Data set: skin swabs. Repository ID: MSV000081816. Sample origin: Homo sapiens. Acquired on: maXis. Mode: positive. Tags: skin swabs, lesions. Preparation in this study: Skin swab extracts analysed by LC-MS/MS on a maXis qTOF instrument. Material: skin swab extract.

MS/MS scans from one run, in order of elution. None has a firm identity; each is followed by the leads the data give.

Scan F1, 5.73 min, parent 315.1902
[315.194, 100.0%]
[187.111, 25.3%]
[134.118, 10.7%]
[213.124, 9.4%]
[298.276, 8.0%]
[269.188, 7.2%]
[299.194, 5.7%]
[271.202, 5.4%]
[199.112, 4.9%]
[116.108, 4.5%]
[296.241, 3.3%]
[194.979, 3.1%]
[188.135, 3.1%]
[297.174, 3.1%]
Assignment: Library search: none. Ranked ion formulas (unconfirmed): C15H27N2O5+, score 0.82. Top candidate: [M+H]+ of C15H26N2O5. Under C15H27N2O5+: peaks explained: 271.202 C14H27N2O3+, 269.188 C14H25N2O3+, 213.124 C10H17N2O3+, 199.112 C14H15O+, 187.111 C13H15O+, 134.118 C6H16NO2+, 116.108 C6H14NO+. Losses from the precursor: CO2 to 271.202.

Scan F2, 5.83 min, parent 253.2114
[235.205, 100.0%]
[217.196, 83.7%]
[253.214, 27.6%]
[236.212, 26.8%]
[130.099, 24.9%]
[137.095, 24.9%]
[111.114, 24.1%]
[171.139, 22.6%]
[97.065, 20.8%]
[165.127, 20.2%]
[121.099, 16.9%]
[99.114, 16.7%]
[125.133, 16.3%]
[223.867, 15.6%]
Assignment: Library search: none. Formula: undetermined.

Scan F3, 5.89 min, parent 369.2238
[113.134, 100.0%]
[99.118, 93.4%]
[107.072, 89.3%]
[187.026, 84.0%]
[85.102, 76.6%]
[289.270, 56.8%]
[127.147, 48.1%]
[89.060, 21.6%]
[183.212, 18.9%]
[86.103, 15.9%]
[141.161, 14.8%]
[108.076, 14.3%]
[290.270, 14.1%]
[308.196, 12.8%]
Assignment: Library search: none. Formula: undetermined. Losses from the precursor: SO3 to 289.270. Small ions: 127.147 C9H19+, 113.134 C8H17+, 99.118 C7H15+, 89.060 C4H9O2+, 85.102 C6H13+. Commonly read as 89.060 (polyethylene glycol unit), though other structures fit.

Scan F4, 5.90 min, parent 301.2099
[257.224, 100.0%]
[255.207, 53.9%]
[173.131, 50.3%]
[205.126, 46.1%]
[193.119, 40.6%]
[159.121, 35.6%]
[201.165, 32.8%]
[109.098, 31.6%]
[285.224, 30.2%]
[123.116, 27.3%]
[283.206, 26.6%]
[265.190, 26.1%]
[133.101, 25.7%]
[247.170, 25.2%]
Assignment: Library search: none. Ranked ion formulas (unconfirmed): C15H29N2O4+, score 0.17. Losses from the precursor: 2 H2O to 265.190.

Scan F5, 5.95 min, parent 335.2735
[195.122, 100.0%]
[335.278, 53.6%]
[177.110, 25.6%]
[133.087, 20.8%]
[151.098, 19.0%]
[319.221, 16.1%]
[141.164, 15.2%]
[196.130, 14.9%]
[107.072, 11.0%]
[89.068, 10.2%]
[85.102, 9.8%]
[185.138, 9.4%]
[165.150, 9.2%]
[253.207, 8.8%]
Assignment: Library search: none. Formula: undetermined. Small ions: 141.164 C10H21+, 85.102 C6H13+.

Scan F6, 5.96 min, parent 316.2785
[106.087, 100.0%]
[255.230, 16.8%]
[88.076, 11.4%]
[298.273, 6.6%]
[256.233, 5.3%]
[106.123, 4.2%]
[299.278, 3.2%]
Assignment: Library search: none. Formula: undetermined. Small ions: 106.087 C4H12NO2+, 88.076 C4H10NO+.

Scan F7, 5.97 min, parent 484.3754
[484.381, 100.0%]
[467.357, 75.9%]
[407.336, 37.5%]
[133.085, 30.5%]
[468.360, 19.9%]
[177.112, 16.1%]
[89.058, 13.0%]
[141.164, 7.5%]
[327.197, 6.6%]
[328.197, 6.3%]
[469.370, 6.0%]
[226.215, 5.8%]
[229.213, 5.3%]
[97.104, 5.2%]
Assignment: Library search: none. Formula: undetermined. Small ions: 141.164 C10H21+, 89.058 C4H9O2+. Commonly read as 89.058 (polyethylene glycol unit), though other structures fit.

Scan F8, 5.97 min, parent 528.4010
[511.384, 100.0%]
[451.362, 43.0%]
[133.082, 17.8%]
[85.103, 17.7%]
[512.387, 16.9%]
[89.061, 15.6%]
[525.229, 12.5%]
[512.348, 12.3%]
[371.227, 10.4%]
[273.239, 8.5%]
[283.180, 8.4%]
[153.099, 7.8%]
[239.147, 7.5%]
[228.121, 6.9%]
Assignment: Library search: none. Formula: undetermined. Small ions: 89.061 C4H9O2+, 85.103 C6H13+. Commonly read as 89.061 (polyethylene glycol unit), though other structures fit.

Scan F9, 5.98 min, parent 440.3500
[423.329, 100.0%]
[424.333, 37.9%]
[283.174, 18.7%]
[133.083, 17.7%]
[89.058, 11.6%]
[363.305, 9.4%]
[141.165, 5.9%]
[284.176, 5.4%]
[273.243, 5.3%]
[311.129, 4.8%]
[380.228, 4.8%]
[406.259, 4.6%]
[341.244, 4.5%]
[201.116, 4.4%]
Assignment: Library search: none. Formula: undetermined. Small ions: 141.165 C10H21+, 89.058 C4H9O2+.

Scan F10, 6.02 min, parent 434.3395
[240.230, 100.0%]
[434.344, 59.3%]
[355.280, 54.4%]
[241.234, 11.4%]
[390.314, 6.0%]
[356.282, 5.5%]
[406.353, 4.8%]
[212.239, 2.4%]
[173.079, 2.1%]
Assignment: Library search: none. Ranked ion formulas (unconfirmed): C23H49NO4P+, score 0.12.

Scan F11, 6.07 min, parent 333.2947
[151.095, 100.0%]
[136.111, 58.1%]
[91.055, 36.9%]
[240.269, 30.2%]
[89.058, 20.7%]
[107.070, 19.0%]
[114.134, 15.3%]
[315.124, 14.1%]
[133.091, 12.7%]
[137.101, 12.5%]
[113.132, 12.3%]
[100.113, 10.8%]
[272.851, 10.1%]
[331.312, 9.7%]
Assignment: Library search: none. Formula: undetermined. Small ions: 113.132 C8H17+, 100.113 C6H14N+, 89.058 C4H9O2+. Commonly read as 89.058 (polyethylene glycol unit), though other structures fit.

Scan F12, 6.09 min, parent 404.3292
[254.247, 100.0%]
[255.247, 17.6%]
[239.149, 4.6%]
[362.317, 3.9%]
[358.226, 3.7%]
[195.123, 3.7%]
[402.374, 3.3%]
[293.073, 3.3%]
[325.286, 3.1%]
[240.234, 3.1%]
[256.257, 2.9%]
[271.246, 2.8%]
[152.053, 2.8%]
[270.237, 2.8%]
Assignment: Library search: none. Ranked ion formulas (unconfirmed): C24H42N3O2+, score 0.15.

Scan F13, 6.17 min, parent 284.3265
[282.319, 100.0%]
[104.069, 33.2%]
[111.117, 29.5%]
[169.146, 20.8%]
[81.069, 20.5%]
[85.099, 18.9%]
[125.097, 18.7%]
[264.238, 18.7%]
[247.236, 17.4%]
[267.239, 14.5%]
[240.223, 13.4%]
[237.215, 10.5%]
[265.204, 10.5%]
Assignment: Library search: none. Formula: undetermined. Small ions: 85.099 C6H13+.

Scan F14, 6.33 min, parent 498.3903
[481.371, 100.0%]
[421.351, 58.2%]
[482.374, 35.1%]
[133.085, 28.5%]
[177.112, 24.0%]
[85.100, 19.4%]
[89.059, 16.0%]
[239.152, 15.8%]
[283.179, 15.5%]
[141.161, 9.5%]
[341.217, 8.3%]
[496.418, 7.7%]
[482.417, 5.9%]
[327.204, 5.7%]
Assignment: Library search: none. Formula: undetermined. Small ions: 89.059 C4H9O2+, 85.100 C6H13+. Commonly read as 89.059 (polyethylene glycol unit), though other structures fit.

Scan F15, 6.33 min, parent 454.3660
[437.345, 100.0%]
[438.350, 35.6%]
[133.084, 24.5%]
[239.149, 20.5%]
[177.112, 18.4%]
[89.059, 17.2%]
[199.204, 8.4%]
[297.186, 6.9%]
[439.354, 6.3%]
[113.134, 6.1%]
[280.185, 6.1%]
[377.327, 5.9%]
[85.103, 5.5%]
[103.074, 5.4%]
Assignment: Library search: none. Formula: undetermined. Small ions: 113.134 C8H17+, 89.059 C4H9O2+, 85.103 C6H13+. Commonly read as 89.059 (polyethylene glycol unit), though other structures fit.

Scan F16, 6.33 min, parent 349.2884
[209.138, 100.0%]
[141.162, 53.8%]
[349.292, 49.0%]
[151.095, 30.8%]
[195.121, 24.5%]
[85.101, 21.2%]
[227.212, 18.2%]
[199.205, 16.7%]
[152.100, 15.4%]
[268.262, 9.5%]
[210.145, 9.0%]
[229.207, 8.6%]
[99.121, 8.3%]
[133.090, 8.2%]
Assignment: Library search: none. Formula: undetermined. Small ions: 141.162 C10H21+, 85.101 C6H13+.

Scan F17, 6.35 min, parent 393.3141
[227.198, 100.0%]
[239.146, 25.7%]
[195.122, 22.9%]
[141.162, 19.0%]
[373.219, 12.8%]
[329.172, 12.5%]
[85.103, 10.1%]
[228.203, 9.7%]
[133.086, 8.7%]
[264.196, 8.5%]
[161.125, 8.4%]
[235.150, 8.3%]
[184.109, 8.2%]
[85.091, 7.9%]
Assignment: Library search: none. Formula: undetermined. Small ions: 141.162 C10H21+, 85.103 C6H13+.

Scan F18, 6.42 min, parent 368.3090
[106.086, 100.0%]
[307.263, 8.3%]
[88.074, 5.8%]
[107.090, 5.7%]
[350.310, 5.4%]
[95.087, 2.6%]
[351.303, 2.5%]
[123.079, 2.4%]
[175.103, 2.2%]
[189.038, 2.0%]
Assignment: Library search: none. Formula: undetermined. Small ions: 106.086 C4H12NO2+, 88.074 C4H10NO+.

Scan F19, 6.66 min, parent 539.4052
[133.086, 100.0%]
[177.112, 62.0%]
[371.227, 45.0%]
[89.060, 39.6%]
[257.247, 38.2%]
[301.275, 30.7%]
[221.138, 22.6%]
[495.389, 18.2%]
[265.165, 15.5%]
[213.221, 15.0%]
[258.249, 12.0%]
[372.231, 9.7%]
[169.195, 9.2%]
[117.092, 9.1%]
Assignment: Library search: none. Formula: undetermined. Small ions: 169.195 C12H25+, 89.060 C4H9O2+. Commonly read as 89.060 (polyethylene glycol unit), though other structures fit.

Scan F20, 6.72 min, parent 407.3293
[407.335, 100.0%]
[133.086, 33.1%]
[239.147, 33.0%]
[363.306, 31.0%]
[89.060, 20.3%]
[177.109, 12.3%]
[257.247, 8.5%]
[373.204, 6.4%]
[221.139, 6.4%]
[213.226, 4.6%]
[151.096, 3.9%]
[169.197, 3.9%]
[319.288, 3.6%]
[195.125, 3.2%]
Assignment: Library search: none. Formula: undetermined. Small ions: 89.060 C4H9O2+. Commonly read as 89.060 (polyethylene glycol unit), though other structures fit.

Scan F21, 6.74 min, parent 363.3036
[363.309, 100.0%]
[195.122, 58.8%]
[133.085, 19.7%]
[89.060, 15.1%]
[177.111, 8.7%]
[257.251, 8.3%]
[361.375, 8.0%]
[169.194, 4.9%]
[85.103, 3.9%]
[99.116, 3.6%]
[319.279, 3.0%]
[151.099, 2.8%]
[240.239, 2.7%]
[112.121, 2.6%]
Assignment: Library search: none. Formula: undetermined. Small ions: 169.194 C12H25+, 99.116 C7H15+, 89.060 C4H9O2+. Commonly read as 89.060 (polyethylene glycol unit), though other structures fit.

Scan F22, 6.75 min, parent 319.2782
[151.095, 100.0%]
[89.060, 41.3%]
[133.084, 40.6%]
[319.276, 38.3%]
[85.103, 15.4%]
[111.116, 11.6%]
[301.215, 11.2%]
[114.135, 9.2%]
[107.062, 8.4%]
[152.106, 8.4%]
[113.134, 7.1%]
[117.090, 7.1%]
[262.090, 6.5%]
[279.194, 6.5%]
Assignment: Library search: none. Formula: undetermined. Small ions: 113.134 C8H17+, 111.116 C8H15+, 89.060 C4H9O2+, 85.103 C6H13+. Commonly read as 89.060 (polyethylene glycol unit), though other structures fit.

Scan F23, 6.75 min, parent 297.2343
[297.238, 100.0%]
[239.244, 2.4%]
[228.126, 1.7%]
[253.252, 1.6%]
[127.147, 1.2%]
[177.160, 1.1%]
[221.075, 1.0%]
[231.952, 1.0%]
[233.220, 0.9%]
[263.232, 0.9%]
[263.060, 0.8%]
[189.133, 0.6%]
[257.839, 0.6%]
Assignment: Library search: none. Formula: undetermined. Losses from the precursor: CH2O2 + H2O to 233.220. Small ions: 127.147 C9H19+.

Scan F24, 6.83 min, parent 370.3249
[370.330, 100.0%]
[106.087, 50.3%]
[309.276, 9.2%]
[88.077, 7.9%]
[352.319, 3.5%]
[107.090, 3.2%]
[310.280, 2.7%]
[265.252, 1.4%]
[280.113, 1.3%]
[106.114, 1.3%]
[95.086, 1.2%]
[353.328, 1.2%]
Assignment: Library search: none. Formula: undetermined. Small ions: 106.087 C4H12NO2+, 88.077 C4H10NO+.

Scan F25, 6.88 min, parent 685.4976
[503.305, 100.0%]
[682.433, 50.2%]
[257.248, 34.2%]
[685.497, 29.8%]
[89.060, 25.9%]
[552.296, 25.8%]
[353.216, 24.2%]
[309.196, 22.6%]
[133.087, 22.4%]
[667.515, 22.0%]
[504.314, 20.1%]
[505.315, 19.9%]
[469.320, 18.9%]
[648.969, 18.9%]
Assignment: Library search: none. Formula: undetermined. Small ions: 89.060 C4H9O2+. Commonly read as 89.060 (polyethylene glycol unit), though other structures fit.

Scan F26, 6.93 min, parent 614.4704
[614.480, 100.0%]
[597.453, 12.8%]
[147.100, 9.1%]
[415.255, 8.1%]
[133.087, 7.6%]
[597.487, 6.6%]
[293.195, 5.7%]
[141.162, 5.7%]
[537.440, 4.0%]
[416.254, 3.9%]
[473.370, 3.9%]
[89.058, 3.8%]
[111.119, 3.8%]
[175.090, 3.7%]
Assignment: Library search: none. Formula: undetermined. Small ions: 141.162 C10H21+, 89.058 C4H9O2+. Commonly read as 89.058 (polyethylene glycol unit), though other structures fit.

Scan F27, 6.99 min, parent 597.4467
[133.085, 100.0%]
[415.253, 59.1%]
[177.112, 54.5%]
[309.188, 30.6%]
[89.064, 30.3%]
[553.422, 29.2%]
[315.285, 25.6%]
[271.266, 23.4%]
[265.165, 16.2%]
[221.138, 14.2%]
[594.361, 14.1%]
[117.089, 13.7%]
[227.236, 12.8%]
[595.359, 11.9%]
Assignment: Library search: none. Formula: undetermined.

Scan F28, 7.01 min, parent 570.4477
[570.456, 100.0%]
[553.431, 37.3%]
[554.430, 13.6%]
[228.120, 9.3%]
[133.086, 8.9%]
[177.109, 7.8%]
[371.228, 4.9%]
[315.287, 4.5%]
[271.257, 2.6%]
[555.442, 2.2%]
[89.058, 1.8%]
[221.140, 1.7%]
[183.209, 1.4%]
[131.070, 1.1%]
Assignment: Best ion formula, uncertain: C36H60NO4+. This scan alone may not settle the call.
Assigned peaks: 570.456: precursor | 553.431: C36H57O4+ | 315.287: C19H39O3+

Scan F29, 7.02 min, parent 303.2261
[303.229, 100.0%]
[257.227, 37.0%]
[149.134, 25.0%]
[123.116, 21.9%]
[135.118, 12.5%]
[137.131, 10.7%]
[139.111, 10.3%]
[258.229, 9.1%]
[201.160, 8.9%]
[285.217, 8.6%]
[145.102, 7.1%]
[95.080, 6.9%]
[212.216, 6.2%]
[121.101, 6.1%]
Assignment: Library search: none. Formula: undetermined. Losses from the precursor: H2O to 285.217.
